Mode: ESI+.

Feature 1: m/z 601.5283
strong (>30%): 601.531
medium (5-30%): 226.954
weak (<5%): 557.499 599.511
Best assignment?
Likely inorganic or metal-containing ion. A better scan would help confirm this. It comes off at 628 s.

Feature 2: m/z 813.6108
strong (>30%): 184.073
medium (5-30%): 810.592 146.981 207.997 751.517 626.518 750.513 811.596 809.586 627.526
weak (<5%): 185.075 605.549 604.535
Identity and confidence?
Tentative composition C45H86N2O8P+. This ion alone may not settle the call. It comes off at 502 s.
Fragment ions: 627.526 C36H72N2O4P+

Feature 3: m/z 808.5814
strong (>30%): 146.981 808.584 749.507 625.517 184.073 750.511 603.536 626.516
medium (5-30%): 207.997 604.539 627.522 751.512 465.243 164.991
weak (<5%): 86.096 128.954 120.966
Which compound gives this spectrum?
Ion formula C44H84NNaO8P+; adduct and structure open. It comes off at 440 s.
Fragment ions: 86.096 C5H12N+ | 207.997 C3H8NNaO6P+ | 603.536 C39H71O4+ | 749.507 C41H75NaO8P+ (C3H9N lost) | 808.584 C44H84NNaO8P+ (precursor)

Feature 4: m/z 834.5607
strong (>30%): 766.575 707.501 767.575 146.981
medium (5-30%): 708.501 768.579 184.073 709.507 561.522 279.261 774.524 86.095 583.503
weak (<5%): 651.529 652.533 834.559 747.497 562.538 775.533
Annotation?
Tentative composition C45H82NNaO9P+. This ion alone may not settle the call. It comes off at 634 s.
Fragment ions: 562.538 C40H68N+ | 834.559 C45H82NNaO9P+ (precursor)

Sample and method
Mass spectrometer: maXis
Run type: blank
Method: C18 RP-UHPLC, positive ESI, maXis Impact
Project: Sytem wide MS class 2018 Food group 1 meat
